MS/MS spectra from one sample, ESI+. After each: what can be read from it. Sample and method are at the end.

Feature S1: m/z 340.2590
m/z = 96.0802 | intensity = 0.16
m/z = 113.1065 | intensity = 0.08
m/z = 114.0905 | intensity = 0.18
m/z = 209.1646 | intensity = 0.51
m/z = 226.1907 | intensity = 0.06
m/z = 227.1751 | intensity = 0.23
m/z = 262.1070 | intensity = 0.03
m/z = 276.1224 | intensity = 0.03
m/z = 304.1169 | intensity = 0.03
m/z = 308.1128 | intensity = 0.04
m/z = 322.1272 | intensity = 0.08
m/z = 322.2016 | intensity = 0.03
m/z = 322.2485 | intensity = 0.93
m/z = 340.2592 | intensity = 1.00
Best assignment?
Neutral losses: H2O to 322.2485. Fragment formulas: 227.1751 C12H23N2O2+, 209.1646 C12H21N2O+. Composition C18H34N3O3+; not identified further. Retention 177 s.

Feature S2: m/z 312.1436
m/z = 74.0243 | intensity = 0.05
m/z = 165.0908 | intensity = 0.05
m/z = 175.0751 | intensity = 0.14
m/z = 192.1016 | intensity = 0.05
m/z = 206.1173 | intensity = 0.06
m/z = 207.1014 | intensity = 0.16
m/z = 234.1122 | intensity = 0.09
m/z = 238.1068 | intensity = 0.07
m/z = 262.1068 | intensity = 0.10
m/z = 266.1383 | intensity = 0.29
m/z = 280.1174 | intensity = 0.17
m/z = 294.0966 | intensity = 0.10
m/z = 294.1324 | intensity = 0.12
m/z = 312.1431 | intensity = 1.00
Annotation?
Neutral losses: CH4O to 280.1174, CH2O2 to 266.1383. Peaks explained: 266.1383 C14H20NO4+, 234.1122 C13H16NO3+, 207.1014 C12H15O3+, 175.0751 C11H11O2+. Likely formula C15H21NO6 ([M+H]+, ion C15H22NO6+). Retention 179 s.
Chance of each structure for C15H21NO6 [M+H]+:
Domoic acid, CC(=CC=CC(C)C(=O)O)C1CNC(C(=O)O)C1CC(=O)O 0.18
none of these 0.82

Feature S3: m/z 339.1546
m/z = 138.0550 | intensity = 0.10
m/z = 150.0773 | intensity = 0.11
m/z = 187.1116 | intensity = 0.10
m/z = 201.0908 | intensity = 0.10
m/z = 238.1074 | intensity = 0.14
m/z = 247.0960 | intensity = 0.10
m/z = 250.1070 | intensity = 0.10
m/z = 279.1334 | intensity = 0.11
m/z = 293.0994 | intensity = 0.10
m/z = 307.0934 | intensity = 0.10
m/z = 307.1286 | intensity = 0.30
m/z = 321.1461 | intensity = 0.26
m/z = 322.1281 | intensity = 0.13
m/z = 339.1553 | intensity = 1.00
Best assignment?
Neutral losses: NH3 to 322.1281, H2O to 321.1461, CH4O to 307.1286, C2H4O2 to 279.1334. Fragment formulas: 321.1461 C16H21N2O5+, 307.1286 C15H19N2O5+, 250.1070 C13H16NO4+, 238.1074 C12H16NO4+, 201.0908 C13H13O2+, 150.0773 C5H12NO4+. Best ion formula, uncertain: C16H23N2O6+. Retention 181 s.
Chance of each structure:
Pyriferine b, C=C1CCC(OC)C(=O)C1=C(O)C1(C)NC(=O)CCC(N)C(=O)O1 as [M+H]+ 0.38
Pyriferine A, COC1CCC(C)(O)C(=C(O)C2(C)NC(=O)CCC(N)C(=O)O2)C1=O as [M+H-H2O]+ 0.04
none of these 0.58

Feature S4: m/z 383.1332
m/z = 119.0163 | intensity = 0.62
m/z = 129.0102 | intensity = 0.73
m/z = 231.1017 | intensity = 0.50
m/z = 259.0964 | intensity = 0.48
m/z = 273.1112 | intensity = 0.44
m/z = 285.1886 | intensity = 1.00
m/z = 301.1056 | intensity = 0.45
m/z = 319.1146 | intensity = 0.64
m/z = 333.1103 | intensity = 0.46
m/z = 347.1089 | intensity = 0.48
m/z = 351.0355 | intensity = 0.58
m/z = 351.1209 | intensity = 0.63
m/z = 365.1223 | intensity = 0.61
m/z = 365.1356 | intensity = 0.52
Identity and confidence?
Composition C18H23O9+; not identified further. A better scan would help confirm this. Retention 181 s.

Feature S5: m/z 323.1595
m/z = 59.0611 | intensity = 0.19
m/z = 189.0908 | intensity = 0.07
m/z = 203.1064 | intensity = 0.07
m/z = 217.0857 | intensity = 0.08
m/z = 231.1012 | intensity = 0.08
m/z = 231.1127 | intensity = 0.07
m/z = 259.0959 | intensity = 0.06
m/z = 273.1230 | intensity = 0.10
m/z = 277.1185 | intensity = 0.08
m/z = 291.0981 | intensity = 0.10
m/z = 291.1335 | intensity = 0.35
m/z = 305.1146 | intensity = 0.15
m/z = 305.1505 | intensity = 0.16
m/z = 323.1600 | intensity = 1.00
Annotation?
Neutral losses: H2O to 305.1505, CH4O to 291.1335, C2H6O to 277.1185. Fragment formulas: 305.1505 C16H21N2O4+, 59.0611 C2H7N2+. Best ion formula, uncertain: C16H23N2O5+. Retention 182 s.

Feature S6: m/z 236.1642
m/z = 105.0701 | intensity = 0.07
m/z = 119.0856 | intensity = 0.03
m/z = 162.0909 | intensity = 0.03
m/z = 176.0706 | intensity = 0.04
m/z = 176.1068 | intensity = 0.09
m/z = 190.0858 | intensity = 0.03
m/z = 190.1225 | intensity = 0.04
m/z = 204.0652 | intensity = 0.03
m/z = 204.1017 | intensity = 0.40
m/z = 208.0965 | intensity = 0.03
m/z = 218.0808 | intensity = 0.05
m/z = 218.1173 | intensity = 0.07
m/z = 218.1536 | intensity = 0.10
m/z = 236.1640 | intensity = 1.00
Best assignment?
Neutral losses: H2O to 218.1536. Best ion formula, uncertain: C14H22NO2+. Retention 184 s.

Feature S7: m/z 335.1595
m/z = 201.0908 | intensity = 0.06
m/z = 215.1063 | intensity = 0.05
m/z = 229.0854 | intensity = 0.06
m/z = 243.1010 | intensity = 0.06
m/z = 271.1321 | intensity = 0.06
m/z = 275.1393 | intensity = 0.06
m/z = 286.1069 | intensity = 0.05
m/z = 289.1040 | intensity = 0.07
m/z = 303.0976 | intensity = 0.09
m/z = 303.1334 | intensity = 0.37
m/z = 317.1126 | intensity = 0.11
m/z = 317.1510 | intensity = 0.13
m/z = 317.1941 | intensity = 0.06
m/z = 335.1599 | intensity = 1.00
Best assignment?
Neutral losses: H2O to 317.1510, CH4O to 303.1334, C2H4O2 to 275.1393. Composition C17H23N2O5+; not identified further. Retention 185 s.

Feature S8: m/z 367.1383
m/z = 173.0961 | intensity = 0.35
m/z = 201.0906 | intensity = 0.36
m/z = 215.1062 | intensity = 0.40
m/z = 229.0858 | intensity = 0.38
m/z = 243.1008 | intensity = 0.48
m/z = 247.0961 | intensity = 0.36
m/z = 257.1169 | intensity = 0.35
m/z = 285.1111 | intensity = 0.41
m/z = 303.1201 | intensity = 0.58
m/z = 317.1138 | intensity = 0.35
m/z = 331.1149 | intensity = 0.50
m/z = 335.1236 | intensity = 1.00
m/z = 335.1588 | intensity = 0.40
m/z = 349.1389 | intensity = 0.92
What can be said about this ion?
Composition C18H23O8+; not identified further. A better scan would help confirm this. Retention 185 s.

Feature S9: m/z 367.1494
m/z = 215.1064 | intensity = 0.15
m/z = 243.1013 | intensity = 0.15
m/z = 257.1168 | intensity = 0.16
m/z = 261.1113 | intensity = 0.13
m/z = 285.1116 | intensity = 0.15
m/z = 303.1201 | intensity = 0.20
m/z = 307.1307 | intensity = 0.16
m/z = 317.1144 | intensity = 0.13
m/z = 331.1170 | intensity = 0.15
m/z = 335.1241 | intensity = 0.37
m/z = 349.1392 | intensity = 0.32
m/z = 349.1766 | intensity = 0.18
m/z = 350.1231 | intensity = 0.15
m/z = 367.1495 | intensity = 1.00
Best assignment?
Neutral losses: NH3 to 350.1231, H2O to 349.1392, CH4O to 335.1241. Likely formula C17H22N2O7 ([M+H]+, ion C17H23N2O7+). A better scan would help confirm this. Retention 186 s.

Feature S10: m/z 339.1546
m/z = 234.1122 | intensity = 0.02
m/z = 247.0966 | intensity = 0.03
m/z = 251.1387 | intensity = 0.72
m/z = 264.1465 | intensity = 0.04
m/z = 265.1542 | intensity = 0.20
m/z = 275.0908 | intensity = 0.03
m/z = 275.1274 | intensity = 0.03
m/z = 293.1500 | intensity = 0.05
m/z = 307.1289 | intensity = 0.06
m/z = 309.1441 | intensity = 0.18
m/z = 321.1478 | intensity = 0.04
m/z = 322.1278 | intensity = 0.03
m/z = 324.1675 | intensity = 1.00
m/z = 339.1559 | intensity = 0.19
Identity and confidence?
Neutral losses: CH2O to 309.1441, C2H2O3 to 265.1542. Best ion formula, uncertain: C16H23N2O6+. A better scan would help confirm this. Retention 191 s.

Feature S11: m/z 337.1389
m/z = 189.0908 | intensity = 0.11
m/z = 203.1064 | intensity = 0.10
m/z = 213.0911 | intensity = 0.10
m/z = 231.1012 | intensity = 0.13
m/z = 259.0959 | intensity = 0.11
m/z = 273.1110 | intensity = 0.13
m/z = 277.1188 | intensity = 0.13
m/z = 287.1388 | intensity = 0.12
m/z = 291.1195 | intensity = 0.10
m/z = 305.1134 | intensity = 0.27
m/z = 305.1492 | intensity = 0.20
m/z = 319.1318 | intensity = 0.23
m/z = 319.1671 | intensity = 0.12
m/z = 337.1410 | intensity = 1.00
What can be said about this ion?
Neutral losses: CH4O to 305.1134, C2H4O2 to 277.1188. Best ion formula, uncertain: C16H21N2O6+. Retention 191 s.

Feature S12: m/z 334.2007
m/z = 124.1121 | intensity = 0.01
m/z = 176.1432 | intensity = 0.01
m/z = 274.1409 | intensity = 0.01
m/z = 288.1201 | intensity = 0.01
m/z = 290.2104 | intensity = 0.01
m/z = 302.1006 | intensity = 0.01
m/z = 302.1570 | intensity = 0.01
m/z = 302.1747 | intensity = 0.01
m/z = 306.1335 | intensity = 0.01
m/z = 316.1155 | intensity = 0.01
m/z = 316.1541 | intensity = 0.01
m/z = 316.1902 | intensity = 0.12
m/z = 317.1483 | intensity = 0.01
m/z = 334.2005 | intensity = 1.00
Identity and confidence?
Neutral losses: H2O to 316.1902. Likely formula C19H27NO4 ([M+H]+, ion C19H28NO4+). Retention 195 s.

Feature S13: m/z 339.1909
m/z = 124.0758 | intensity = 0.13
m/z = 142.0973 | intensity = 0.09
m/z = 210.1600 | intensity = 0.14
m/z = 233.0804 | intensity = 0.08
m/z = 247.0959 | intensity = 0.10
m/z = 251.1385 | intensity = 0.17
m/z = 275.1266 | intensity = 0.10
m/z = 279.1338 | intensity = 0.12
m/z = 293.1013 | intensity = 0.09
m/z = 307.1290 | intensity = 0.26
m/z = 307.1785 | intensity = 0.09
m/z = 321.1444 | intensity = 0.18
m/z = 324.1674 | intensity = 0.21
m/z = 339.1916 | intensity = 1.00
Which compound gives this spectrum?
Reads as metal adduct ion. Retention 197 s.

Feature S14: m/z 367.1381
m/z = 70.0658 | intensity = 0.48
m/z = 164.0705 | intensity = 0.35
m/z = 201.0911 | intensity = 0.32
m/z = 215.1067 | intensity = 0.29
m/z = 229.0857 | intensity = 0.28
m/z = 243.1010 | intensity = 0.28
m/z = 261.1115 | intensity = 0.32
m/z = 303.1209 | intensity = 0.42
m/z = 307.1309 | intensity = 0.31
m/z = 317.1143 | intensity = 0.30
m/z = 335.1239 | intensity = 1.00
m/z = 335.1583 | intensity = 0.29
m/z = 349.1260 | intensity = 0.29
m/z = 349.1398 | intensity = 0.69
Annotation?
Unassigned. Retention 197 s.

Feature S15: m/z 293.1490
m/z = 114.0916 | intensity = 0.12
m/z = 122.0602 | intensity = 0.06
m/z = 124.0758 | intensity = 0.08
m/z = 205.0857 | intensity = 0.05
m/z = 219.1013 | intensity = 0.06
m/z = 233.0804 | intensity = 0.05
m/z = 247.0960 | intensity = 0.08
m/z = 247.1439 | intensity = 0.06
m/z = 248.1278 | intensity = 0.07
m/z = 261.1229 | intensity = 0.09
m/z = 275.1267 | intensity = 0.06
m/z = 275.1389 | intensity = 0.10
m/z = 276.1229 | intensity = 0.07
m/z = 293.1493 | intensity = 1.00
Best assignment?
Neutral losses: NH3 to 276.1229, H2O to 275.1389, CH4O to 261.1229, CH3NO to 248.1278. Likely formula C15H20N2O4 ([M+H]+, ion C15H21N2O4+). A better scan would help confirm this. Retention 199 s.

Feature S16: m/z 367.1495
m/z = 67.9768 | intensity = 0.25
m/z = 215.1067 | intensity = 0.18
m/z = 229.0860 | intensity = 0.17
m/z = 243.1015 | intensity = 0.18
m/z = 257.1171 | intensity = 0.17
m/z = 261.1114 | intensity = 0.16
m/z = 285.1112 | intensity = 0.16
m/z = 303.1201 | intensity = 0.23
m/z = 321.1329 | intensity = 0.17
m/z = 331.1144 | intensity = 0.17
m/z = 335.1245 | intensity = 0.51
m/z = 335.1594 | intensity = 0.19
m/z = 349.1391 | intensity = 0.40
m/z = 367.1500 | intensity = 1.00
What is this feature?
Neutral losses: H2O to 349.1391, CH4O to 335.1245. Likely formula C17H22N2O7 ([M+H]+, ion C17H23N2O7+). A better scan would help confirm this. Retention 199 s.

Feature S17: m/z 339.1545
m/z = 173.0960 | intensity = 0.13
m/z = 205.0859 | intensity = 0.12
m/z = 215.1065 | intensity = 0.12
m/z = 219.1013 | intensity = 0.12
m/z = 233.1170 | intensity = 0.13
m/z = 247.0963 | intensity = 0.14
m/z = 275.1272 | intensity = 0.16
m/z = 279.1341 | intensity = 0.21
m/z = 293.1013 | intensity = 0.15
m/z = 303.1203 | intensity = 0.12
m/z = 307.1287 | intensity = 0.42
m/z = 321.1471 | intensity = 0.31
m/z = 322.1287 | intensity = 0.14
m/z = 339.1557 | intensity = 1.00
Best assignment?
Neutral losses: NH3 to 322.1287, CH4O to 307.1287, C2H4O2 to 279.1341. Best ion formula, uncertain: C16H23N2O6+. Retention 201 s.

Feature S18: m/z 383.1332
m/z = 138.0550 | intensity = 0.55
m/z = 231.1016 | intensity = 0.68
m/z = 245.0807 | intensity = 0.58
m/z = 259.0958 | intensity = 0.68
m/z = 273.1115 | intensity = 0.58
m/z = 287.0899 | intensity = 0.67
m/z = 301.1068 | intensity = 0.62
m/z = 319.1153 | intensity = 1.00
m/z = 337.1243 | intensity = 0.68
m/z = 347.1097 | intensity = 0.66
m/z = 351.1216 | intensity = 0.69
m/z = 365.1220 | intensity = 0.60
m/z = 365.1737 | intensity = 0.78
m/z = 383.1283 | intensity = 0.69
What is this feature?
Likely formula C18H22O9 ([M+H]+, ion C18H23O9+). Retention 203 s.

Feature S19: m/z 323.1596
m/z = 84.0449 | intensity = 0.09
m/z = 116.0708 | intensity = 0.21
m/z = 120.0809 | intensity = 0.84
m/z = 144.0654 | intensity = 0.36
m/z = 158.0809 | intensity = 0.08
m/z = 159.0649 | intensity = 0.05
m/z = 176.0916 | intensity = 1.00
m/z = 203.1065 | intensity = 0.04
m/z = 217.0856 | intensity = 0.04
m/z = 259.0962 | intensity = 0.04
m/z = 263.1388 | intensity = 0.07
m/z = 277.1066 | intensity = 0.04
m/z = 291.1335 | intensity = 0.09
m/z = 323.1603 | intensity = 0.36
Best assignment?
Neutral losses: C8H13NO5 to 120.0809. Main product ions: 176.0916 C7H14NO4+, 158.0809 C7H12NO3+, 144.0654 C6H10NO3+, 120.0809 C8H10N+, 116.0708 C5H10NO2+, 84.0449 C4H6NO+. Tentatively COC(=O)CCC(NC(=O)C(N)Cc1ccccc1)C(=O)OC or a related isomer (C16H22N2O5, [M+H]+). Retention 203 s.
Chance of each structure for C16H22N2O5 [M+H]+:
COC(=O)CCC(NC(=O)C(N)Cc1ccccc1)C(=O)OC 0.42
none of these 0.58

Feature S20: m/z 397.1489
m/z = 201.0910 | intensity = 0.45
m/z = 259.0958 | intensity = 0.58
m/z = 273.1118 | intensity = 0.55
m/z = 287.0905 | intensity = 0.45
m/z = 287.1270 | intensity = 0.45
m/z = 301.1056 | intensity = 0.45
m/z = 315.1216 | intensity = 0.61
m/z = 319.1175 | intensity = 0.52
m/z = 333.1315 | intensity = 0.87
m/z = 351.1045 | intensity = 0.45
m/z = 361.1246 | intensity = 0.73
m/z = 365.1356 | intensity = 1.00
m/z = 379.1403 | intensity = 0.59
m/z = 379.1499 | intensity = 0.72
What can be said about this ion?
Neutral losses: H2O to 379.1403. Best ion formula, uncertain: C19H25O9+. This ion alone may not settle the call. Retention 204 s.

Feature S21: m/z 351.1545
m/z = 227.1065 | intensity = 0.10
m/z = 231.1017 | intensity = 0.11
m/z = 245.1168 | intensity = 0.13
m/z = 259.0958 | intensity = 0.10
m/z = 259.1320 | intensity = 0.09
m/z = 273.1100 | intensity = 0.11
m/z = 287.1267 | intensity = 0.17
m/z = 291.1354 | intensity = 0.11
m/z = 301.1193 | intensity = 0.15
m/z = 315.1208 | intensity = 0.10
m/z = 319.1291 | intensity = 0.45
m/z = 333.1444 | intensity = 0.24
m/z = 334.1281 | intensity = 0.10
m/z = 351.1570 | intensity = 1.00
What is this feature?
Neutral losses: NH3 to 334.1281, H2O to 333.1444, CH4O to 319.1291, C2H4O2 to 291.1354. Best ion formula, uncertain: C17H23N2O6+. Retention 205 s.

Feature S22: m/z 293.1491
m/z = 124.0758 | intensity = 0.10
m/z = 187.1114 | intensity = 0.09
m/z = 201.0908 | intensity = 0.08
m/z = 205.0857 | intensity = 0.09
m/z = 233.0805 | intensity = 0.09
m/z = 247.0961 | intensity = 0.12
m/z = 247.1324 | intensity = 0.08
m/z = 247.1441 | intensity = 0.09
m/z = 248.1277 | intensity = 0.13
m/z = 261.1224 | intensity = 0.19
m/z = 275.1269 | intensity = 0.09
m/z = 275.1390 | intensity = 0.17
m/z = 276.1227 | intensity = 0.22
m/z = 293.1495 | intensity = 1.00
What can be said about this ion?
Neutral losses: NH3 to 276.1227, H2O to 275.1390, CH3NO to 248.1277, CH2O2 to 247.1441. Likely formula C15H20N2O4 ([M+H]+, ion C15H21N2O4+). Retention 205 s.
Chance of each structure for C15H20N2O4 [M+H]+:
Bripiodionen, CC(C)C1OC(=C2C(=O)C(CC(N)=O)N=C2O)C=CC1C 0.17
Epiderstatin, CC1CC(C)C(O)=NC1=CC(=O)CC1CC(=O)N=C(O)C1 0.12
none of these 0.71

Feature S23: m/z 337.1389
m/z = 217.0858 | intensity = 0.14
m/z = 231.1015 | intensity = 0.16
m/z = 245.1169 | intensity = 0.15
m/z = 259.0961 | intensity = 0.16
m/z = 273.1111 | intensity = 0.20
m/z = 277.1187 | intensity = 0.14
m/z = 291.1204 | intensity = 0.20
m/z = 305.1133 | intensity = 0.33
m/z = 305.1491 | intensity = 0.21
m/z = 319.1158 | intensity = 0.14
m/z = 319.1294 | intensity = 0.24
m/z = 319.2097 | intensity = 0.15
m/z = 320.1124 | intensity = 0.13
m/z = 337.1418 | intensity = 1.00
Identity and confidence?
Neutral losses: NH3 to 320.1124, H2O to 319.1294, CH4O to 305.1133, C2H4O2 to 277.1187. Composition C16H21N2O6+; not identified further. A better scan would help confirm this. Retention 207 s.

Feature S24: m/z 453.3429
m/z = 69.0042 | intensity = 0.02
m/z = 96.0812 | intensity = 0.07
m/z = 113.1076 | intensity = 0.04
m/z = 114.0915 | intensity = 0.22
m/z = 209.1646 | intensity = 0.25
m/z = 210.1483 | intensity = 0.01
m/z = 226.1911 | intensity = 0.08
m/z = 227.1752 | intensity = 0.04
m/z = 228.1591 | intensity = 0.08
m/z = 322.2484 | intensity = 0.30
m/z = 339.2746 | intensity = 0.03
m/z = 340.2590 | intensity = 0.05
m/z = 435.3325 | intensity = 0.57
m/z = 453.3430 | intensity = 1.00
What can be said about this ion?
Composition C24H45N4O4+; not identified further. Retention 208 s.

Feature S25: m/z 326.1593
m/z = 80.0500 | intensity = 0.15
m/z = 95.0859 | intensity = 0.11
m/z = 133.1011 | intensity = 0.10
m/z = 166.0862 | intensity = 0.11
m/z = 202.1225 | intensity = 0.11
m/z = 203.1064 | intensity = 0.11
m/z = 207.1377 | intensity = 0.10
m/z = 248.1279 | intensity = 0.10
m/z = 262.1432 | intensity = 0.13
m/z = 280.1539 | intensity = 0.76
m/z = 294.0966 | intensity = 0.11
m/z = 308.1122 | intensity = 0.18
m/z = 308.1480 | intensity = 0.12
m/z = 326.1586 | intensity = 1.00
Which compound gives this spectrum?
Neutral losses: CH2O2 to 280.1539, CH2O2 + H2O to 262.1432. Fragment formulas: 207.1377 C13H19O2+, 203.1064 C13H15O2+, 202.1225 C13H16NO+, 166.0862 C9H12NO2+, 95.0859 C7H11+, 80.0500 C5H6N+. Likely formula C16H23NO6 ([M+H]+, ion C16H24NO6+). Retention 209 s.

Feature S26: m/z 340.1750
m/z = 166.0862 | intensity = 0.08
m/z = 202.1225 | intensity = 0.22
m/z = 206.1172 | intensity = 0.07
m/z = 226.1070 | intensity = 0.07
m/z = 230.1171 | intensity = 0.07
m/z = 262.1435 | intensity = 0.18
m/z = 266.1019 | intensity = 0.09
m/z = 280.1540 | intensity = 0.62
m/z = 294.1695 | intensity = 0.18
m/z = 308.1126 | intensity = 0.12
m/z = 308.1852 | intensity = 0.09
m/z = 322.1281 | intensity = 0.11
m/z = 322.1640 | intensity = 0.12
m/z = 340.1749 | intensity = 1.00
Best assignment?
Neutral losses: CH2O2 to 294.1695, C2H4O2 to 280.1540. Fragment formulas: 280.1540 C15H22NO4+, 266.1019 C13H16NO5+, 262.1435 C15H20NO3+, 226.1070 C11H16NO4+, 202.1225 C13H16NO+, 166.0862 C9H12NO2+. Likely formula C17H25NO6 ([M+H]+, ion C17H26NO6+). Retention 212 s.

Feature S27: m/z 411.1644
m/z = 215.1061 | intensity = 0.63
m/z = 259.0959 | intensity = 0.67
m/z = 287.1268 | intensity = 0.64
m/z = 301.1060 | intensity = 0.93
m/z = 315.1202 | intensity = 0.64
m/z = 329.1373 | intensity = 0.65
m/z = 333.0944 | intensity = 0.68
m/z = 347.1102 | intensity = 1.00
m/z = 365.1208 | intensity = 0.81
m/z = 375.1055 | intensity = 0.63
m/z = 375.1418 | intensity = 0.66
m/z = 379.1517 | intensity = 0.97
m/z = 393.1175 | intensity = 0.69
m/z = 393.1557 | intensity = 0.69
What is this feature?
Neutral losses: H2O to 393.1557. Best ion formula, uncertain: C20H27O9+. A better scan would help confirm this. Retention 217 s.

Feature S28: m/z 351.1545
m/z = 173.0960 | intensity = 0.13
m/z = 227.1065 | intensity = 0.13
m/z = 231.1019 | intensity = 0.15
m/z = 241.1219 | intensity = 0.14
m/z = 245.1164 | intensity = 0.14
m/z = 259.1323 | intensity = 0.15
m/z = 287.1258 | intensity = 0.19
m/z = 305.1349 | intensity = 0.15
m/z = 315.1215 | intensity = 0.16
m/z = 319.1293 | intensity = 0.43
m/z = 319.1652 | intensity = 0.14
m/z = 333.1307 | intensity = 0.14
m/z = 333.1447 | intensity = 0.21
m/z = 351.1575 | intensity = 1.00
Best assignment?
Neutral losses: H2O to 333.1447, CH4O to 319.1293. Fragment formulas: 333.1447 C17H21N2O5+, 319.1293 C16H19N2O5+. Best ion formula, uncertain: C17H23N2O6+. Retention 217 s.

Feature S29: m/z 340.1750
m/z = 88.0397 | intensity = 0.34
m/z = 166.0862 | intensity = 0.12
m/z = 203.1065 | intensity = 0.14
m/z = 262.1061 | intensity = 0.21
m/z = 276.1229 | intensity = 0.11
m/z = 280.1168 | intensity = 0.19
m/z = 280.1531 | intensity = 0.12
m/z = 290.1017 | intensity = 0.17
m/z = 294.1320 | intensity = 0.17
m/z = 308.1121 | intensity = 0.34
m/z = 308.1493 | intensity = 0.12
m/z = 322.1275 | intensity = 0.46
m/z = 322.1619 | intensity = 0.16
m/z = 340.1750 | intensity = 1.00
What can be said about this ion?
Neutral losses: CH4O to 308.1493. Composition C17H26NO6+; not identified further. A better scan would help confirm this. Retention 218 s.

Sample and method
Source given for the study: environmental samples
Preparation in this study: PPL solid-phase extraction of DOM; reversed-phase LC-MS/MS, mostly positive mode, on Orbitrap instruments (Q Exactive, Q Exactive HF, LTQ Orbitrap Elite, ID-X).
Material: algae extract 5% in marine DOM
Method: laboratory 9
Extract: PPL solid-phase extraction
Study: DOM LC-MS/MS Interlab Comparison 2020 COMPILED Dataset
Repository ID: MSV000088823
